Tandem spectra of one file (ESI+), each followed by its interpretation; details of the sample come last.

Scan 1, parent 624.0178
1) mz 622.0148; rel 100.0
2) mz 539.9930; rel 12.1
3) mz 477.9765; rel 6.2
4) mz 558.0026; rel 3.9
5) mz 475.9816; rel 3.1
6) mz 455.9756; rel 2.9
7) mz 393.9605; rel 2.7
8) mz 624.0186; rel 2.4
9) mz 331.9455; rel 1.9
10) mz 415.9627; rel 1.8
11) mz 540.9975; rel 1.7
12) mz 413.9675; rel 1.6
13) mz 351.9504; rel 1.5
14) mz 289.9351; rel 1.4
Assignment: Reads as inorganic or metal-containing ion. Confidence 0.80. Eluted at 407 s.

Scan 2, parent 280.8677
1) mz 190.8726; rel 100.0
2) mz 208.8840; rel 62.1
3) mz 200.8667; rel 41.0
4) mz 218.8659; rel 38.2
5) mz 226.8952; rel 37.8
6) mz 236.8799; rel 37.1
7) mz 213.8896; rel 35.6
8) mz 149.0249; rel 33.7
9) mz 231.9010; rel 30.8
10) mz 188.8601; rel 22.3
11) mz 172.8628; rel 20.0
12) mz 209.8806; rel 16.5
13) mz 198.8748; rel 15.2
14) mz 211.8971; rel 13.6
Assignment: Unknown. Eluted at 450 s.

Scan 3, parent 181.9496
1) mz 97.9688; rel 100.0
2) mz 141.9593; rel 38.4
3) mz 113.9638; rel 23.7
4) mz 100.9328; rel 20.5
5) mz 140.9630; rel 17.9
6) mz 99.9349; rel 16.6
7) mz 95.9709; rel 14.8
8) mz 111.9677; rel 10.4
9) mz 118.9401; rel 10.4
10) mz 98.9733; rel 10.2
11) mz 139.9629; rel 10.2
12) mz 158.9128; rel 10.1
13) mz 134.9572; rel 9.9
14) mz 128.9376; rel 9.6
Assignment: Reads as inorganic or metal-containing ion. Confidence 0.80. Eluted at 991 s.

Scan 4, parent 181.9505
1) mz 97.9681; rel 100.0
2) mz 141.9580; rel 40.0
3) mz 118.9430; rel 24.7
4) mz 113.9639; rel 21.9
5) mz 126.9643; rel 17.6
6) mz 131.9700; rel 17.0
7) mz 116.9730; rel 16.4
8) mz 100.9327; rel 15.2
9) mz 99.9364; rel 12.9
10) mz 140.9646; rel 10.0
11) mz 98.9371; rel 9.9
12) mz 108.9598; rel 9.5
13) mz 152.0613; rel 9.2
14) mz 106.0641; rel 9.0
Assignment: Reads as inorganic or metal-containing ion. This scan alone may not settle the call. Confidence 0.78. Eluted at 1163 s.

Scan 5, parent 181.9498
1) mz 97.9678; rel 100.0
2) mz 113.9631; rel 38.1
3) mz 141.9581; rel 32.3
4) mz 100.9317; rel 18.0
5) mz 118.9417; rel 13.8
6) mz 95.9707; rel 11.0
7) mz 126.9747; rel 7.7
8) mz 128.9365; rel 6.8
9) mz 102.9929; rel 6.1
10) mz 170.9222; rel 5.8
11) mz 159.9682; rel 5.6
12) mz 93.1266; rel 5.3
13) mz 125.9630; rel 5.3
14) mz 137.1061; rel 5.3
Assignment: Reads as inorganic or metal-containing ion. Confidence 0.80. Eluted at 297 s.

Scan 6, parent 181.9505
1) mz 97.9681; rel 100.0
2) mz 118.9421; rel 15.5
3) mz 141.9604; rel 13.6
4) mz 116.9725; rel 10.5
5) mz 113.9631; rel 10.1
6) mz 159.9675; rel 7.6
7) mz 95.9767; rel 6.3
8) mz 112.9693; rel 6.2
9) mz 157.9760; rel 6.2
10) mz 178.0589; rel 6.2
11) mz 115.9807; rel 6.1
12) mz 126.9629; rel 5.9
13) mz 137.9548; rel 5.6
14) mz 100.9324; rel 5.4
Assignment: Reads as inorganic or metal-containing ion. This scan alone may not settle the call. Confidence 0.78. Eluted at 202 s.

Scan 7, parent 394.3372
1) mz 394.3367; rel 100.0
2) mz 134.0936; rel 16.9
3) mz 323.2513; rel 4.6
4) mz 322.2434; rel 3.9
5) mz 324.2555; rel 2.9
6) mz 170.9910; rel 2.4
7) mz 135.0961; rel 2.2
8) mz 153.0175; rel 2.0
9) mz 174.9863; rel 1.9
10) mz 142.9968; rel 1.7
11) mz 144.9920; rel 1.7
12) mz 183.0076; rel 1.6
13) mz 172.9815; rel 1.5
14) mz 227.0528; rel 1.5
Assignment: No annotation. Eluted at 421 s.

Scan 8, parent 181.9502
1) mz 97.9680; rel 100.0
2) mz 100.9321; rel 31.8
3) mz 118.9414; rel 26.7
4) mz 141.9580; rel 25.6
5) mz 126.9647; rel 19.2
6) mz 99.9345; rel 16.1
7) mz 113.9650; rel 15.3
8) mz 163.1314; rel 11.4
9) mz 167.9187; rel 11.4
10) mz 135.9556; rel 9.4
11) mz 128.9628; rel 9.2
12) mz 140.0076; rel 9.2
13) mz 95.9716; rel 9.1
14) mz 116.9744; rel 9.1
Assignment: Reads as inorganic or metal-containing ion. Confidence 0.80. Eluted at 214 s.

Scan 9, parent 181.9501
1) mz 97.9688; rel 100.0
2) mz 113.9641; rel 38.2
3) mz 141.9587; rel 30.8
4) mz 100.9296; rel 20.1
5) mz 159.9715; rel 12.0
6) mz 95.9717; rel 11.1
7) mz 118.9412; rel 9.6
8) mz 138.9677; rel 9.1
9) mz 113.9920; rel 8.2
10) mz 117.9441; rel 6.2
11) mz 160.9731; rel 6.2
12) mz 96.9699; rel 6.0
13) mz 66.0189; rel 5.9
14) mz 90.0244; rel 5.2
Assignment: Reads as inorganic or metal-containing ion. Confidence 0.80. Eluted at 1023 s.

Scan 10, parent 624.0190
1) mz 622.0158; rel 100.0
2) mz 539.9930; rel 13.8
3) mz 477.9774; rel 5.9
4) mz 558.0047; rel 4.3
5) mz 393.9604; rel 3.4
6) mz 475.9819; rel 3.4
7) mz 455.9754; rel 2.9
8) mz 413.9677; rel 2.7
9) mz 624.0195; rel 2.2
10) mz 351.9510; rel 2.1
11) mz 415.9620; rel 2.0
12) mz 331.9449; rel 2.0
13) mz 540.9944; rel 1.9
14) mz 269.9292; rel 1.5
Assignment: Reads as inorganic or metal-containing ion. Confidence 0.80. Eluted at 418 s.

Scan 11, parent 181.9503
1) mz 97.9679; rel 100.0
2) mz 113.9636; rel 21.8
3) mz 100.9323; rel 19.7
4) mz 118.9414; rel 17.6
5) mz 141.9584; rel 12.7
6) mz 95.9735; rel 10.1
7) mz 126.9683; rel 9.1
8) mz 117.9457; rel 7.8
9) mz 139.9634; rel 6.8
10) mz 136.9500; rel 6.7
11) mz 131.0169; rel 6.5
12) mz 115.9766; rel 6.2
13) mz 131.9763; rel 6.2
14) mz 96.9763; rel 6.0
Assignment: Reads as inorganic or metal-containing ion. Confidence 0.80. Eluted at 784 s.

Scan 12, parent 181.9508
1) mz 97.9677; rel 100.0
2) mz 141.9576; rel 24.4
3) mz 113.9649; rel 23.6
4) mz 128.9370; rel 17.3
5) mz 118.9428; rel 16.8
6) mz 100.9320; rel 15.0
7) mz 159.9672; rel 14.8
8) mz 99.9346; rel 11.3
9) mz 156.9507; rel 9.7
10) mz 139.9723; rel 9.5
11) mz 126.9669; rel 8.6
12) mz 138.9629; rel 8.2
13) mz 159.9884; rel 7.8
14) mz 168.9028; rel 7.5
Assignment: Reads as inorganic or metal-containing ion. Confidence 0.80. Eluted at 546 s.

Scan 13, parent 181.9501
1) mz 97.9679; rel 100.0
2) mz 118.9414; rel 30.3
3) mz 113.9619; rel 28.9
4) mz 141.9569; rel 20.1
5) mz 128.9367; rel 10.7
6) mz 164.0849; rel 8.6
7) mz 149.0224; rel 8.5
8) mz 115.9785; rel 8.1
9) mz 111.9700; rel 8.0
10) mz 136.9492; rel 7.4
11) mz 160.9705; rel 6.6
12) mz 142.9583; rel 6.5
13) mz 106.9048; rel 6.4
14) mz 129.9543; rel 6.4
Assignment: Reads as inorganic or metal-containing ion. Confidence 0.80. Eluted at 786 s.

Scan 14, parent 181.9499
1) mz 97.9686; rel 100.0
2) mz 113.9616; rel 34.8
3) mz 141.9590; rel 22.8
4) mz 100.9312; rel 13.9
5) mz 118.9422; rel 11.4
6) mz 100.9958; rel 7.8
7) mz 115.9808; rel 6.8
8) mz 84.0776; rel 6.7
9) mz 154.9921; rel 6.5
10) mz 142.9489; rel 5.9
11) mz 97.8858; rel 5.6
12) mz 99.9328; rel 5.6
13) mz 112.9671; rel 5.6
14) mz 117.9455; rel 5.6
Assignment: Reads as inorganic or metal-containing ion. Confidence 0.80. Eluted at 1025 s.

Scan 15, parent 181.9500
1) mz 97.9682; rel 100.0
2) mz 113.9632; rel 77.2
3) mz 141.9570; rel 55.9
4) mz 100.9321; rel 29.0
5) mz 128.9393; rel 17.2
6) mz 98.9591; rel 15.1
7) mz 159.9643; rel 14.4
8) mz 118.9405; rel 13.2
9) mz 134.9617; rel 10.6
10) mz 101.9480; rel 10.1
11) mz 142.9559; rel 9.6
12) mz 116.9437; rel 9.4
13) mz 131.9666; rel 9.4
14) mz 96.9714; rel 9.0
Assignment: Reads as inorganic or metal-containing ion. Confidence 0.80. Eluted at 754 s.

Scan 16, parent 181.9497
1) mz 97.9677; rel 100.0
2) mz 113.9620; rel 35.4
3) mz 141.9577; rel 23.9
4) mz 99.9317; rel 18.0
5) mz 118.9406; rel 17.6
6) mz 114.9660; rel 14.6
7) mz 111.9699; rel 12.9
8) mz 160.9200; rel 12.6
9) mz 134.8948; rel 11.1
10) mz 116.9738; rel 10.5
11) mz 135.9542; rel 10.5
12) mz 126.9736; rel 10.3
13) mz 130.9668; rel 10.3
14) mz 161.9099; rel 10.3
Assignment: Reads as inorganic or metal-containing ion. This scan alone may not settle the call. Confidence 0.78. Eluted at 752 s.

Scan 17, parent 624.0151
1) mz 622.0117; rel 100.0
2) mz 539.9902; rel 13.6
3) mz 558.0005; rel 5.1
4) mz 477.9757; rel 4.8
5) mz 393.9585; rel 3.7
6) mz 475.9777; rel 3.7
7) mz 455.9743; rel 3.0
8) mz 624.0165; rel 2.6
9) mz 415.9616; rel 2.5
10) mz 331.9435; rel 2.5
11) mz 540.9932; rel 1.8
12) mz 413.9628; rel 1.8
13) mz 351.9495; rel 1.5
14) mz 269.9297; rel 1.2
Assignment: Reads as inorganic or metal-containing ion. Confidence 0.80. Eluted at 173 s.

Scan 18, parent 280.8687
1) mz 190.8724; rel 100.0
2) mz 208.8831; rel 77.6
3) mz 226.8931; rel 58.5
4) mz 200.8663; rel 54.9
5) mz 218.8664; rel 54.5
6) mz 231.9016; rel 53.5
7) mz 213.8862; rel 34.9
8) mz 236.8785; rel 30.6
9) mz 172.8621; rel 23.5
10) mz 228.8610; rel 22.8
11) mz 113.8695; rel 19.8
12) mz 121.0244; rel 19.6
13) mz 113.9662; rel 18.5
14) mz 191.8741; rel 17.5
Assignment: Losses from the precursor: CO2 to 236.8785. Eluted at 686 s.

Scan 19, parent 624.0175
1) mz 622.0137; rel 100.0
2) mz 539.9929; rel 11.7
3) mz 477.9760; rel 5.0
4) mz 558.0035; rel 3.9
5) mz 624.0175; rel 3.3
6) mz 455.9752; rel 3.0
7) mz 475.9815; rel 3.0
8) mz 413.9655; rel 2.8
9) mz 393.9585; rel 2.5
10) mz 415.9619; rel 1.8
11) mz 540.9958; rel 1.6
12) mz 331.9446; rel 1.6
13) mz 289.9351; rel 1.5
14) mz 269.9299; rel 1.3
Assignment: Reads as inorganic or metal-containing ion. Confidence 0.80. Eluted at 404 s.

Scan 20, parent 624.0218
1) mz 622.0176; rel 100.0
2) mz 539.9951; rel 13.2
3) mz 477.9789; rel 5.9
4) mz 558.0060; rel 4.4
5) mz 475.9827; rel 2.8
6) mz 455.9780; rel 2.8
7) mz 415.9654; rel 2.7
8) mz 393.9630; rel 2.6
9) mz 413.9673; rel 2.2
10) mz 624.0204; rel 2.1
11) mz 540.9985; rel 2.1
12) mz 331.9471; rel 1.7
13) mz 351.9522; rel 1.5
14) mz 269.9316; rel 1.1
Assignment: Reads as inorganic or metal-containing ion. This scan alone may not settle the call. Confidence 0.78. Eluted at 160 s.

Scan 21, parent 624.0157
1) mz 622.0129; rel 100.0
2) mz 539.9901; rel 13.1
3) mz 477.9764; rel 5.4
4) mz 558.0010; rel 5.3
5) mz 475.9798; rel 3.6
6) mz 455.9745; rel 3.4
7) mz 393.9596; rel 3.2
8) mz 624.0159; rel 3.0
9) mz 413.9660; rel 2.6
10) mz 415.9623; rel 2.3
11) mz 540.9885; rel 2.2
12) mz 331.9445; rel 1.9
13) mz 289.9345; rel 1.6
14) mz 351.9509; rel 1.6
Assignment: Reads as inorganic or metal-containing ion. Confidence 0.80. Eluted at 893 s.

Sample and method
MS platform: maXis
Run type: blank
Method: aqueous extract, maXis
Project: Human dataset
Accession: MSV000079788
